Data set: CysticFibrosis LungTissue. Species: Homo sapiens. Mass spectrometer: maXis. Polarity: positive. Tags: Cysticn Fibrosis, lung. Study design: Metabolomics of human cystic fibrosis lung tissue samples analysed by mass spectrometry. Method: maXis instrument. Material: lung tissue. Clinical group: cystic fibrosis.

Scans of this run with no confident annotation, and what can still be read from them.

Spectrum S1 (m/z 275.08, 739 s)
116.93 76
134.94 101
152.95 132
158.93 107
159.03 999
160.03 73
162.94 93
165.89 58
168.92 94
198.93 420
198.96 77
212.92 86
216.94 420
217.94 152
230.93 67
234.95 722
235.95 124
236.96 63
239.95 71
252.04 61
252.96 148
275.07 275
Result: Reads as inorganic or metal-containing ion. A better scan would help confirm this.

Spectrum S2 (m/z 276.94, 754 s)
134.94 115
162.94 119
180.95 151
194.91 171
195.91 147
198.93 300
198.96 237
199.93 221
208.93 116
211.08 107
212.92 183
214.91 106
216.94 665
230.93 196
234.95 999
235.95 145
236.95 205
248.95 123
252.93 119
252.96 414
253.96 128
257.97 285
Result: Reads as inorganic or metal-containing ion.

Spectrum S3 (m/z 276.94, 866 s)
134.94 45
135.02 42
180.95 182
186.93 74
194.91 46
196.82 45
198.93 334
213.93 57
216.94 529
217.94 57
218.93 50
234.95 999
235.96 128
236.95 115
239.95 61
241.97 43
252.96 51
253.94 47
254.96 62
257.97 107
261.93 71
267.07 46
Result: Reads as inorganic or metal-containing ion.

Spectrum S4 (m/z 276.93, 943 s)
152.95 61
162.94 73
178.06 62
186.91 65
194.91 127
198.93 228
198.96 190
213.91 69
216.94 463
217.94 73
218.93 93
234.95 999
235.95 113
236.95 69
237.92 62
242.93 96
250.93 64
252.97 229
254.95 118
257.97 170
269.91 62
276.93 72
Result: Reads as inorganic or metal-containing ion.

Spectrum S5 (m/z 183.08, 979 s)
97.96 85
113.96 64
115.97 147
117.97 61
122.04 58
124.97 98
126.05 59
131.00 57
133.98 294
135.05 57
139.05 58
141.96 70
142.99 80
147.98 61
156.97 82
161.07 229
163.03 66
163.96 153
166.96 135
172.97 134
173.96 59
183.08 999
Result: Tentative composition C6H16O4P+. This spectrum alone may not be enough to confirm it.

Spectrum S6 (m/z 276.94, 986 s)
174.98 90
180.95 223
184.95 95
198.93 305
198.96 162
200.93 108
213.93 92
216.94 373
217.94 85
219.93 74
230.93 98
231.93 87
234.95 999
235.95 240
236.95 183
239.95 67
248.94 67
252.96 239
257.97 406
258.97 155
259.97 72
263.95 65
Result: Reads as inorganic or metal-containing ion.

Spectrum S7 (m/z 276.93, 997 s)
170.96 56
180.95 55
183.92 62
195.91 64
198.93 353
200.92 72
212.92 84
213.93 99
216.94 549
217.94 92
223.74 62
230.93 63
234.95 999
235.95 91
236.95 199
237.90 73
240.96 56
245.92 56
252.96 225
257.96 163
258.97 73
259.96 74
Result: Reads as inorganic or metal-containing ion.

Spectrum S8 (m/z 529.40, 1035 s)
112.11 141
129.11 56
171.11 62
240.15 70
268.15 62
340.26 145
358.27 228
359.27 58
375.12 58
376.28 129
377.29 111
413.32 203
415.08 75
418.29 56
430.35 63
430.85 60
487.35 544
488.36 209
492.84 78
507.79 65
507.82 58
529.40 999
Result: [M]+ of C32H53N2O4; best candidate, uncertain: Rocuronium, C=CC[N+]1(C2CC3C4CCC5CC(O)C(N6CCOCC6)CC5(C)C4CCC3(C)C2OC(C)=O)CCCC1. Class: Steroids and steroid derivatives.
Structure candidates for C32H53N2O4 [M]+, most likely first: 58% Rocuronium, C=CC[N+]1(C2CC3C4CCC5CC(O)C(N6CCOCC6)CC5(C)C4CCC3(C)C2OC(C)=O)CCCC1; 14% C=CC[N+]1(C2CC3C4CCC5CC(OC(C)=O)C(N6CCOCC6)CC5(C)C4CCC3(C)C2O)CCCC1; 28% not listed

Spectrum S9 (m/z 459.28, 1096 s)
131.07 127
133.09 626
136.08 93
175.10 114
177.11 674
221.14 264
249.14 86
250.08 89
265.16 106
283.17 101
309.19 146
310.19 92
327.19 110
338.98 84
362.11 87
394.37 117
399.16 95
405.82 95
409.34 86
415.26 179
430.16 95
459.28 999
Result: Likely decaethylene glycol, OCCOCCOCCOCCOCCOCCOCCOCCOCCOCCO (C20H42O11, [M+H]+).

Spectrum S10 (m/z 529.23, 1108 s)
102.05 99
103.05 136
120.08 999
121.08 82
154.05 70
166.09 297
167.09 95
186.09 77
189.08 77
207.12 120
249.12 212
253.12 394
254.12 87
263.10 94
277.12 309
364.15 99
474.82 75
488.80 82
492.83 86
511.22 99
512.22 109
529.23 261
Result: Tentative composition C26H33N4O8+.

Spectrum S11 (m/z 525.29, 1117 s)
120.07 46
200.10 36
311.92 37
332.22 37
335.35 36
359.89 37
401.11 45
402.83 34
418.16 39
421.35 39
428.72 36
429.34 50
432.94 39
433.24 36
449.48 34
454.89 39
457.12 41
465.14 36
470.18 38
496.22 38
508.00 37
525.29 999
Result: Tentative composition C22H46NaO12+. Another ion of the same compound would help confirm this.

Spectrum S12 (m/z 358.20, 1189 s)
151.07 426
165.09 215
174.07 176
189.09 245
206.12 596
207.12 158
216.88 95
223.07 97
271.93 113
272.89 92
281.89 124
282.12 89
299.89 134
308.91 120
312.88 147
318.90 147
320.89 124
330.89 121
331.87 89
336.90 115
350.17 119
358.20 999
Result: The ion is C21H28NO4+.

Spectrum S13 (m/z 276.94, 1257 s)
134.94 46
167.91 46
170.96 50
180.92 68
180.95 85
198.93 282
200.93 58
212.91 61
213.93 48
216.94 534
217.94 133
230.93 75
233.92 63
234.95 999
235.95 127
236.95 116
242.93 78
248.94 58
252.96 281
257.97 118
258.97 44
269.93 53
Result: Reads as inorganic or metal-containing ion.

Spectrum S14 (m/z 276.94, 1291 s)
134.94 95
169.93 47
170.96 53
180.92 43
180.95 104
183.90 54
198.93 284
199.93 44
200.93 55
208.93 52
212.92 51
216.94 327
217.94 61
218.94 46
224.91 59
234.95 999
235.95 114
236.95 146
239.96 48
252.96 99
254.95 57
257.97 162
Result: Reads as inorganic or metal-containing ion. A better scan would help confirm this.

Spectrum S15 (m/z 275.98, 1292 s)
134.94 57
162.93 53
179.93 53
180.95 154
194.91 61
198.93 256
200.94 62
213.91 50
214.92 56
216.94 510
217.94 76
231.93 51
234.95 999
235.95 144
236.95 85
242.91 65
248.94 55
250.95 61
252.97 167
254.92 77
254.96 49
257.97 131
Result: Reads as inorganic or metal-containing ion.

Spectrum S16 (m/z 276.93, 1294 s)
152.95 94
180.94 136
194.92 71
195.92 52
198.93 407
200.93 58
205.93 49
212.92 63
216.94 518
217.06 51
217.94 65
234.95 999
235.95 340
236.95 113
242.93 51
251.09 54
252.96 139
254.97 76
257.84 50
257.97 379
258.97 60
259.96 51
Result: Reads as inorganic or metal-containing ion.

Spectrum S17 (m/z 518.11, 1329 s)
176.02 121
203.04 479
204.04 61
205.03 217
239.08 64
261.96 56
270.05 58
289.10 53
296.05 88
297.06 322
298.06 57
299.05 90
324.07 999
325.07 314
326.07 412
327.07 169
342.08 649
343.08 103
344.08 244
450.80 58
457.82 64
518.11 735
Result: [M+H]+ of C24H21ClFN3O7; a weak lead is 1-hydroxymidazolam beta-glucuronide, O=C(O)C1OC(OCc2ncc3n2-c2ccc(Cl)cc2C(c2ccccc2F)=NC3)C(O)C(O)C1O or something close to it.
Structure candidates for C24H21ClFN3O7 [M+H]+, most likely first: 37% 1-hydroxymidazolam beta-glucuronide, O=C(O)C1OC(OCc2ncc3n2-c2ccc(Cl)cc2C(c2ccccc2F)=NC3)C(O)C(O)C1O; 5% 4-hydroxymidazolam beta-glucuronide, Cc1ncc2n1-c1ccc(Cl)cc1C(c1ccccc1F)=NC2OC1OC(C(=O)O)C(O)C(O)C1O; 58% not listed

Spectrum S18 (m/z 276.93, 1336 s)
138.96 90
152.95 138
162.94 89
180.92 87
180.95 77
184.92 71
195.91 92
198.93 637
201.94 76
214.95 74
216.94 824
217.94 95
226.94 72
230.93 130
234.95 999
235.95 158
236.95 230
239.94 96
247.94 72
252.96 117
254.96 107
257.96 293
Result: Reads as inorganic or metal-containing ion.

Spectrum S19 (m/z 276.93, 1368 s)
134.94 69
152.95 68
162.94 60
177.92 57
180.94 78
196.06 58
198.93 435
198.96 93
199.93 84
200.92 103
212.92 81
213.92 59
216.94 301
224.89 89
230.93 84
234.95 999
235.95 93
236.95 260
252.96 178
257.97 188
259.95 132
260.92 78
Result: Reads as inorganic or metal-containing ion.

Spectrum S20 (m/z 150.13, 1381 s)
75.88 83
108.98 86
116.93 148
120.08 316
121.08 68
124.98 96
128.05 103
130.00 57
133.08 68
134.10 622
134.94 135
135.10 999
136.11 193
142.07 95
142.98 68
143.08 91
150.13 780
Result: Tentative composition C10H16N+. A better scan would help confirm this.

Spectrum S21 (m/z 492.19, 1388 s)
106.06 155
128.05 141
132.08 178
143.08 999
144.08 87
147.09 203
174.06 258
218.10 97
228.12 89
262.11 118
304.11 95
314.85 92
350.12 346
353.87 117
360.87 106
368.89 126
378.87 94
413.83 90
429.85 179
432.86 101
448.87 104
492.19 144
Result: Ion C22H30N5O6S+, likely [M+H]+ of C22H29N5O6S; structure open.
Structure candidates for C22H29N5O6S [M+H]+, most likely first: 38% CCN1CCN(C(=O)NC(C(=O)NCC2NC(C(=O)O)C(C)(C)S2)c2ccccc2)C(=O)C1=O; 6% CCN1CCN(C(=O)NC(C(=O)NC(C(=O)O)C2NCC(C)(C)S2)c2ccccc2)C(=O)C1=O (in silico); 56% not listed

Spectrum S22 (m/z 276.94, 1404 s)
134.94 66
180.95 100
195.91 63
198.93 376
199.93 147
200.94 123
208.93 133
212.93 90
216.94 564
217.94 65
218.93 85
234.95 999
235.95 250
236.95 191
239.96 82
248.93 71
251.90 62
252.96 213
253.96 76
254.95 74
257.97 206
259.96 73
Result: Reads as inorganic or metal-containing ion. A better scan would help confirm this.
